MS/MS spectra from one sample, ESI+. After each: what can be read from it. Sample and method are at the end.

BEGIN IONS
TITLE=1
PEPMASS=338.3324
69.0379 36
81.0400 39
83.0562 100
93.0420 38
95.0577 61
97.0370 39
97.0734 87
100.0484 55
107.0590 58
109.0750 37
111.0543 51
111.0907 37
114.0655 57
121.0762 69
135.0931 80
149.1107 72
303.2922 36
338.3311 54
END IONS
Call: No confident match or formula. Retention 8.7 min.

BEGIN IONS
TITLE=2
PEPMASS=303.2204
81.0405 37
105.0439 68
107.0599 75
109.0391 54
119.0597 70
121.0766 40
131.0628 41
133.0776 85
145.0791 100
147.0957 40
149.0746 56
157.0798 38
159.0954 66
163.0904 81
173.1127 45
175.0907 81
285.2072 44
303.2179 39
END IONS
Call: Not annotated. Retention 8.8 min.

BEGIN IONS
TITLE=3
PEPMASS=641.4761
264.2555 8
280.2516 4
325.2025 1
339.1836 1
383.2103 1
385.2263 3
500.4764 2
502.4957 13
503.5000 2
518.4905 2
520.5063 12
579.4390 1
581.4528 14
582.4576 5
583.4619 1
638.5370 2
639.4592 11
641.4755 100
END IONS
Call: Losses from the precursor: C2H4O2 to 581.4528. Retention 10.0 min.

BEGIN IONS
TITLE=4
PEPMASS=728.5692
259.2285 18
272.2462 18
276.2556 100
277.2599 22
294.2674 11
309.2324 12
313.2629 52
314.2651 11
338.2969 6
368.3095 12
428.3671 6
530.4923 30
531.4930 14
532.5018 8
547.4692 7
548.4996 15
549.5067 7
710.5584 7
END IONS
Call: Best ion formula, uncertain: C41H78NO9+. A better scan would help confirm this. Retention 9.2 min.

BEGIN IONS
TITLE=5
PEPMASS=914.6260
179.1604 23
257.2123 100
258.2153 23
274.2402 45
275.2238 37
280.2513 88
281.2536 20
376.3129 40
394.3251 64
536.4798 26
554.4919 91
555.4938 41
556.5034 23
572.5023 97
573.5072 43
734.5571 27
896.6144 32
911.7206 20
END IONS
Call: Losses from the precursor: H2O to 896.6144. Retention 8.7 min.

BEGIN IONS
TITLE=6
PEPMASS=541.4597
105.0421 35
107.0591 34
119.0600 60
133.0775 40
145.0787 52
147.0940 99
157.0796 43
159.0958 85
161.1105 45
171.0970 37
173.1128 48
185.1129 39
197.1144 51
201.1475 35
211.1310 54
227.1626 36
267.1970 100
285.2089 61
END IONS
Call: Fragments with one fitting formula: 119.0600 C7H7N2+. Retention 10.1 min.

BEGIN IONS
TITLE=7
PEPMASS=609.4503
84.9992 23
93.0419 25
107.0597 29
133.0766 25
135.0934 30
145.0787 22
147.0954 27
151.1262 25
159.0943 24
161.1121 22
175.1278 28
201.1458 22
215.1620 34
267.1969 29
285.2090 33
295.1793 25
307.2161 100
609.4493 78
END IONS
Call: Not annotated. Retention 8.7 min.

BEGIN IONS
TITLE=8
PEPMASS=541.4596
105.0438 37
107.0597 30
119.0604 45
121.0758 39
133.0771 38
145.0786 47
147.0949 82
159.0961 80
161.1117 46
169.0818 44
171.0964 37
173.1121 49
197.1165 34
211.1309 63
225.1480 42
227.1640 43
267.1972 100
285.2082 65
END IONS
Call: Fragments with one fitting formula: 119.0604 C7H7N2+. Retention 9.8 min.

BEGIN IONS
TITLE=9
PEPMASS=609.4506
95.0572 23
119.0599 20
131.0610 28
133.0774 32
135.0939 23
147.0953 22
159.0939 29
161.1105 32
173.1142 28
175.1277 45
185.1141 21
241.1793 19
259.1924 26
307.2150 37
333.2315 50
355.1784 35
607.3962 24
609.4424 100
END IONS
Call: Fragments with one fitting formula: 119.0599 C7H7N2+. Retention 8.7 min.

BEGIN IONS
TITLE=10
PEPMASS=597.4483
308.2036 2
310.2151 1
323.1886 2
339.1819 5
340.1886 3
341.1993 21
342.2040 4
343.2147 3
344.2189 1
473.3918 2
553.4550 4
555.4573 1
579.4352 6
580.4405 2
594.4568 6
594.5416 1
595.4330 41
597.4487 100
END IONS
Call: Losses from the precursor: H2O to 579.4352. Candidate ion formulas, none certain: C33H61N2O7+ 0.73. The first would be C33H60N2O7 as [M+H]+. Retention 10.0 min.

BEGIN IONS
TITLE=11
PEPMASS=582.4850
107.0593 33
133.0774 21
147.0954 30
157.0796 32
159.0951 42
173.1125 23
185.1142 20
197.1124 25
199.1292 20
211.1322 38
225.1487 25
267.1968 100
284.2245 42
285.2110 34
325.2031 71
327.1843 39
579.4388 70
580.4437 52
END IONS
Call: Unknown. Retention 9.8 min.

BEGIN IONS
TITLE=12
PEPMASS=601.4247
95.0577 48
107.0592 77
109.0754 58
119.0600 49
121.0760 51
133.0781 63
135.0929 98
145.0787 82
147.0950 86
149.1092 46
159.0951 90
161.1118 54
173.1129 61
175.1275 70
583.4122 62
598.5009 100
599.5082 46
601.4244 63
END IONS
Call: Losses from the precursor: H2O to 583.4122. Fragments with one fitting formula: 119.0600 C7H7N2+. Retention 8.6 min.

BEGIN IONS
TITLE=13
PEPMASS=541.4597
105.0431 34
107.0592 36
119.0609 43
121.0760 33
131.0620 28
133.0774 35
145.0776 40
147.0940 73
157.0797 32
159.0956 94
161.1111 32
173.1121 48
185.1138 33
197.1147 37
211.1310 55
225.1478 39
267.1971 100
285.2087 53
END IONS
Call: Fragments with one fitting formula: 119.0609 C7H7N2+. Retention 9.9 min.

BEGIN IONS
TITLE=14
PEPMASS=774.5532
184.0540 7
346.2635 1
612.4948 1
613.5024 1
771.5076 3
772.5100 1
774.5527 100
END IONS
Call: Best ion formula, uncertain: C43H77NNaO9+. A better scan would help confirm this. Retention 9.3 min.

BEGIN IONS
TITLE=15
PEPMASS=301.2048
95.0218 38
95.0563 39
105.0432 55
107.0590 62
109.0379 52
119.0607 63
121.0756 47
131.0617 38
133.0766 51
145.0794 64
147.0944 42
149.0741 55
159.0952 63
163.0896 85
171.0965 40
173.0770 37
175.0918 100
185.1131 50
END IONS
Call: Unknown. Retention 8.5 min.

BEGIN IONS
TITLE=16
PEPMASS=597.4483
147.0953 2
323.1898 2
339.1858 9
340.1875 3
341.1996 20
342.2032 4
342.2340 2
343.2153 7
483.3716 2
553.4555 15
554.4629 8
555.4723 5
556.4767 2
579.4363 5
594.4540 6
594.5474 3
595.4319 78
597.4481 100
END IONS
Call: Candidate ion formulas, none certain: C33H61N2O7+ 0.76. The first would be C33H60N2O7 as [M+H]+. Assuming C33H61N2O7+: fragments: 579.4363 C33H59N2O6+, 553.4555 C32H61N2O5+. Retention 10.0 min.

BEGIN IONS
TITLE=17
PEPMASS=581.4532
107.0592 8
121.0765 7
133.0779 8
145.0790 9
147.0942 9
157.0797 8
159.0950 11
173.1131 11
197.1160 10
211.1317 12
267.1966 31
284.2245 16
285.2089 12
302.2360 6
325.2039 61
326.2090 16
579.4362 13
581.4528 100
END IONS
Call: Not annotated. Retention 9.9 min.

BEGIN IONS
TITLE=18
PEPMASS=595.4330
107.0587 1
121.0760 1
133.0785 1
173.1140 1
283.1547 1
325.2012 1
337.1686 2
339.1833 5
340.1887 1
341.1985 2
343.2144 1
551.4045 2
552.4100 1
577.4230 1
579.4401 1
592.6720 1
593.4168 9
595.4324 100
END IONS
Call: Not annotated. Retention 9.7 min.

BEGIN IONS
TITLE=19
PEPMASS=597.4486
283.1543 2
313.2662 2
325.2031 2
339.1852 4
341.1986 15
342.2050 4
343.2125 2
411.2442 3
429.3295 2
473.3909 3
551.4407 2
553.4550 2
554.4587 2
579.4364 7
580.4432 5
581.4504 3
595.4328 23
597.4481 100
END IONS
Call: Losses from the precursor: H2O to 579.4364. Candidate ion formulas, none certain: C33H61N2O7+ 0.78. The first would be C33H60N2O7 as [M+H]+. Assuming C33H61N2O7+: fragments: 579.4364 C33H59N2O6+, 551.4407 C32H59N2O5+, 343.2125 C18H31O6+, 283.1543 C15H23O5+. Retention 9.8 min.

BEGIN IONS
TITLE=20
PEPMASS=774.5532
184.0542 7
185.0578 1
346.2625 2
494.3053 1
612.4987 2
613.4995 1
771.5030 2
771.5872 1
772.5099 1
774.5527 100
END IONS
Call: Best ion formula, uncertain: C43H77NNaO9+. A better scan would help confirm this. Retention 9.3 min.

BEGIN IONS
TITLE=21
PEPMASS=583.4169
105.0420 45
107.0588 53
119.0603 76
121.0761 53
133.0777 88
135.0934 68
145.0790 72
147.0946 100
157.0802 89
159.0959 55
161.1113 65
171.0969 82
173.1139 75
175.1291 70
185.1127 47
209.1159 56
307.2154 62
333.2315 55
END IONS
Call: Fragments with one fitting formula: 119.0603 C7H7N2+. Retention 8.5 min.

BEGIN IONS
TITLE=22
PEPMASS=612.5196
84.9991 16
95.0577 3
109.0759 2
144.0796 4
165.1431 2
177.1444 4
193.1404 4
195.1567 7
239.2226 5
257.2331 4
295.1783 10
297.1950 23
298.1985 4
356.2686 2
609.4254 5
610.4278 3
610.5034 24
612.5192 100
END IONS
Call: Fragments with one fitting formula: 109.0759 C6H9N2+. Retention 9.0 min.

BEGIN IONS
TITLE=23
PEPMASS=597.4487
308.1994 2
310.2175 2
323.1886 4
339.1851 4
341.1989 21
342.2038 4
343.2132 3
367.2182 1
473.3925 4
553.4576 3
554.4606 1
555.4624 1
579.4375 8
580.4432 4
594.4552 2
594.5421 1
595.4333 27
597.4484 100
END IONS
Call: Losses from the precursor: H2O to 579.4375, CO2 to 553.4576. Retention 10.0 min.

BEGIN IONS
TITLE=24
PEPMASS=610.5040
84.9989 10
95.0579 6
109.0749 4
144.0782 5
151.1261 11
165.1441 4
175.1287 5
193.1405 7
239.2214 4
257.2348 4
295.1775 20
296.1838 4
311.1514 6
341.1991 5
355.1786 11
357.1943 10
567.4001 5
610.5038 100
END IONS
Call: No confident match or formula. Retention 8.8 min.

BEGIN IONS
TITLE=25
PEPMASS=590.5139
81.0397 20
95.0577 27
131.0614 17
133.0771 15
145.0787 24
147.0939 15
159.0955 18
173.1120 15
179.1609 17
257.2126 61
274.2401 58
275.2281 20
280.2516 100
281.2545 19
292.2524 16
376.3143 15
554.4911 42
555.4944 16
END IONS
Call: Losses from the precursor: 2 H2O to 554.4911. Retention 10.0 min.

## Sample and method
Organism: Sarcophyton glaucum
Instrument: maXis
Study design: Crude extracts of Sarcophyton soft corals collected around Palau were profiled by LC-MS/MS to explore cembranoid diterpene chemistry. Samples cover two species and genetic clades from several reef sites, alongside reference cembranoid standards and blanks.
Latitude and longitude as deposited: 7.08 N, 134.26 E
Strain: S. glaucum clade D
Setting: Turtle Cove
Material: soft coral crude extract
Method: C18 reverse phase, ESI positive, maXis
Extract: dichloromethane-methanol (1:1)
Title: Sarcophyton coral samples from Palau
